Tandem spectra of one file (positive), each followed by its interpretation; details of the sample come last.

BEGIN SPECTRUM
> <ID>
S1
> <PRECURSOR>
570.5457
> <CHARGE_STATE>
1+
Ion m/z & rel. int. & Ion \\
121.1455 & 5 &  \\
123.0854 & 6 &  \\
125.0528 & 3 &  \\
135.0817 & 12 &  \\
137.0749 & 6 &  \\
149.1080 & 7 &  \\
151.0844 & 4 &  \\
158.1831 & 4 &  \\
163.1964 & 4 &  \\
172.1617 & 3 &  \\
207.1744 & 5 & C14H23O+ \\
225.1498 & 53 &  \\
253.2664 & 4 &  \\
254.2499 & 26 &  \\
271.2794 & 12 &  \\
272.2572 & 100 & C16H34NO2+ \\
283.3072 & 3 &  \\
299.2210 & 37 & C17H31O4+ \\
310.3641 & 2 &  \\
327.3289 & 2 &  \\
328.3098 & 15 &  \\
496.4965 & 7 &  \\
END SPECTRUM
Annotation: Ion formula probably C35H72NO4+. RT = 1352 s

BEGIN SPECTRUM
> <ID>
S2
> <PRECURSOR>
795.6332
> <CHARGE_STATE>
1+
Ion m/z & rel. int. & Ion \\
146.9820 & 19 & C2H5NaO4P+ \\
184.0735 & 2 &  \\
572.5771 & 3 &  \\
590.5883 & 2 &  \\
612.5688 & 100 &  \\
613.5730 & 33 &  \\
736.5626 & 36 & C41H80NNaO6P+ (loss of C3H9N) \\
737.5656 & 13 &  \\
795.6363 & 2 & C44H89N2NaO6P+ precursor \\
END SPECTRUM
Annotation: Ion C44H89N2NaO6P+, likely [M+Na]+ of C44H89N2O6P; structure open. RT = 1355 s

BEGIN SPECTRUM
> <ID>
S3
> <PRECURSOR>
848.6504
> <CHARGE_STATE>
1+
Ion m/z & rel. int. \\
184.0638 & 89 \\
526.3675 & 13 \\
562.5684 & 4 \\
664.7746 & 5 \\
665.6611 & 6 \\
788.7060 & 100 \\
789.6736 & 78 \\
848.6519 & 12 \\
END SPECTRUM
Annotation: Ion formula probably C50H91NO7P+. A better scan would help confirm this. Some main peaks are unassigned, so the spectrum may be mixed. RT = 1358 s

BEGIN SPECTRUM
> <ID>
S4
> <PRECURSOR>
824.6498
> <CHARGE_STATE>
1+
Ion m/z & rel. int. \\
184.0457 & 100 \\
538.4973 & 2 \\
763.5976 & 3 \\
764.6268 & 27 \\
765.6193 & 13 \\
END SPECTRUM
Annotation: Ion formula probably C48H91NO7P+. A better scan would help confirm this. RT = 1370 s

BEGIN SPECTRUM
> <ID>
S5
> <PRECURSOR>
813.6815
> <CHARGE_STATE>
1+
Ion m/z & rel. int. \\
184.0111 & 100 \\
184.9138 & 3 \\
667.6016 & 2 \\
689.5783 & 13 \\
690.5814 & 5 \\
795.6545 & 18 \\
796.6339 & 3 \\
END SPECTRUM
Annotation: The ion is C47H94N2O6P+. A better scan would help confirm this. RT = 1371 s

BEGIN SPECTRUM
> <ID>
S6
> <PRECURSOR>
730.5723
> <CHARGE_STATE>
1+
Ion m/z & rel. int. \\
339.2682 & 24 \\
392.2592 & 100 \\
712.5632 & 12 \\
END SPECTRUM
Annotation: The ion is C41H81NO7P+. A better scan would help confirm this. RT = 1374 s

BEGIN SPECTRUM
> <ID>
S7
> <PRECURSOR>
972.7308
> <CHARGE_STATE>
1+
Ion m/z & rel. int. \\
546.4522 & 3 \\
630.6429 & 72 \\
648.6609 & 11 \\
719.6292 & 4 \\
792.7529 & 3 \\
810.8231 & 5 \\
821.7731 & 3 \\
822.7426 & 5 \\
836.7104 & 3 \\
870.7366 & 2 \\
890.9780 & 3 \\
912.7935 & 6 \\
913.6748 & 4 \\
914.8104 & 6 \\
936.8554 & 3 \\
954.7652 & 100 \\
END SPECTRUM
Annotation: Ion formula probably C54H102NO13+. A better scan would help confirm this. RT = 1375 s

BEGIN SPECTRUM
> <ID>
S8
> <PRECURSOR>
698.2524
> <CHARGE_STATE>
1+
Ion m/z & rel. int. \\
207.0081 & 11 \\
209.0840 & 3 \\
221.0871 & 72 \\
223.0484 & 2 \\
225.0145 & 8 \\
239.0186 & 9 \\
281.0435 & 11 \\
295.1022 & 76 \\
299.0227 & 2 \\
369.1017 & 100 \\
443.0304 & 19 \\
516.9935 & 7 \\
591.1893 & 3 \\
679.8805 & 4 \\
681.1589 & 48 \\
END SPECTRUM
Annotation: Likely siloxane background ion. A better scan would help confirm this. RT = 1382 s

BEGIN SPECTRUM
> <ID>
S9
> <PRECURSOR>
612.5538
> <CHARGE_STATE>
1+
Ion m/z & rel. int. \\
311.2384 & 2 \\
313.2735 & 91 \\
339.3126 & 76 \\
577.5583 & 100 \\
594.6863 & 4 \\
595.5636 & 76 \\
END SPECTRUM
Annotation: The ion is C37H74NO5+. RT = 1389 s

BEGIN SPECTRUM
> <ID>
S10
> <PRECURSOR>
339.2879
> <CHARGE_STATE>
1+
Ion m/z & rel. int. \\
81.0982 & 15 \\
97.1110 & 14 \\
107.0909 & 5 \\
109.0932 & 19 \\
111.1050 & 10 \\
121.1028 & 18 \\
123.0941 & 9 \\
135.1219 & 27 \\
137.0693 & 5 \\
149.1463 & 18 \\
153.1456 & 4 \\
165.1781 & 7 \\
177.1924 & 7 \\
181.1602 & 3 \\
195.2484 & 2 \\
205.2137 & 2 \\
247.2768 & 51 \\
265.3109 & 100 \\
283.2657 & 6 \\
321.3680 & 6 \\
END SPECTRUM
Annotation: The ion is C21H39O3+. A better scan would help confirm this. Some main peaks are unassigned, so the spectrum may be mixed. RT = 1394 s

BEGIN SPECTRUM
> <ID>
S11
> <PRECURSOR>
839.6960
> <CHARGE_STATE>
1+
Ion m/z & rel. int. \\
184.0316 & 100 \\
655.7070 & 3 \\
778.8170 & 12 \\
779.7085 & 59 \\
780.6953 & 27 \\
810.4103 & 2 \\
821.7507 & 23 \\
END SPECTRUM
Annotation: Ion formula probably C49H96N2O6P+. A better scan would help confirm this. RT = 1395 s

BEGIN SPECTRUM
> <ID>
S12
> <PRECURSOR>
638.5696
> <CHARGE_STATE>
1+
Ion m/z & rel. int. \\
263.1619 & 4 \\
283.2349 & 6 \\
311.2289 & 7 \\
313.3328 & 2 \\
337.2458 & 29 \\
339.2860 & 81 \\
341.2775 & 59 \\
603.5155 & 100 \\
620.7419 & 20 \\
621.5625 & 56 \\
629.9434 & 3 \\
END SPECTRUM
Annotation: The ion is C39H76NO5+. A better scan would help confirm this. Some main peaks are unassigned, so the spectrum may be mixed. RT = 1401 s

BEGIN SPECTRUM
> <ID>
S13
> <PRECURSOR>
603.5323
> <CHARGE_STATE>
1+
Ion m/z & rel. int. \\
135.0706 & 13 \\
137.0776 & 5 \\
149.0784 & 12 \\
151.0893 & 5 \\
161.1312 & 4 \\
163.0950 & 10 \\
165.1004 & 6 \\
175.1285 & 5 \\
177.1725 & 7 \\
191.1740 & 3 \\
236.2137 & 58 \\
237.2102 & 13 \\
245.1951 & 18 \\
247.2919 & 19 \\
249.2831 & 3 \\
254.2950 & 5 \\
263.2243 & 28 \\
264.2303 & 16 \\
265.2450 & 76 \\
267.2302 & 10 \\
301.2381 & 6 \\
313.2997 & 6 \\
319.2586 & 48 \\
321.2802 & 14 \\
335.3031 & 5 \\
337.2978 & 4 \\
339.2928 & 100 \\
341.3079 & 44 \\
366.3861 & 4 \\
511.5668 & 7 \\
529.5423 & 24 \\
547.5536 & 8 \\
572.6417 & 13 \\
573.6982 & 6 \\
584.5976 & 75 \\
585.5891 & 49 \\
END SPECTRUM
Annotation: Ion formula probably C39H71O4+. Some main peaks are unassigned, so the spectrum may be mixed. RT = 1405 s

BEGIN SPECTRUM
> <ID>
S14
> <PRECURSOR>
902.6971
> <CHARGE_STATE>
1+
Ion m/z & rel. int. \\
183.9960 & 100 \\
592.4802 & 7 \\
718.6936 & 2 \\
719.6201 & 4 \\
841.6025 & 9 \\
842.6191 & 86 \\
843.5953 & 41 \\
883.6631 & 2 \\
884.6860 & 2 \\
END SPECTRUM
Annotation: Ion formula probably C54H97NO7P+. A better scan would help confirm this. RT = 1413 s

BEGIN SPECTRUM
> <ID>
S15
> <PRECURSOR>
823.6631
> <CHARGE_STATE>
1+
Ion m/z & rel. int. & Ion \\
146.9820 & 16 & C2H5NaO4P+ \\
600.6090 & 2 &  \\
618.6190 & 3 &  \\
640.6008 & 100 &  \\
641.6042 & 35 &  \\
764.5940 & 45 & C43H84NNaO6P+ (loss of C3H9N) \\
765.5961 & 17 &  \\
823.6676 & 4 & C46H93N2NaO6P+ precursor \\
END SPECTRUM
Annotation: Ion C46H93N2NaO6P+, likely [M+Na]+ of C46H93N2O6P; structure open. Class: Sphingolipids. RT = 1418 s

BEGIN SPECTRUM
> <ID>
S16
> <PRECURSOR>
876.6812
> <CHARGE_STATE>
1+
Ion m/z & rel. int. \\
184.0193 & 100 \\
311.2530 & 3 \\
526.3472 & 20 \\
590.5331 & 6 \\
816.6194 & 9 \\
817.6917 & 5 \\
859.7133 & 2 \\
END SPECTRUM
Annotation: Ion formula probably C52H95NO7P+. A better scan would help confirm this. Some main peaks are unassigned, so the spectrum may be mixed. RT = 1419 s

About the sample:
MS platform: LTQ Velos ETD
Study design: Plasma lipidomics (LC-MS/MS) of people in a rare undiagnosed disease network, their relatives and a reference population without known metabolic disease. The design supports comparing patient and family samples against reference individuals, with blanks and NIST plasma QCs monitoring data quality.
Method: LC-MS/MS lipidomics positive mode
Run type: pooled QC
Project: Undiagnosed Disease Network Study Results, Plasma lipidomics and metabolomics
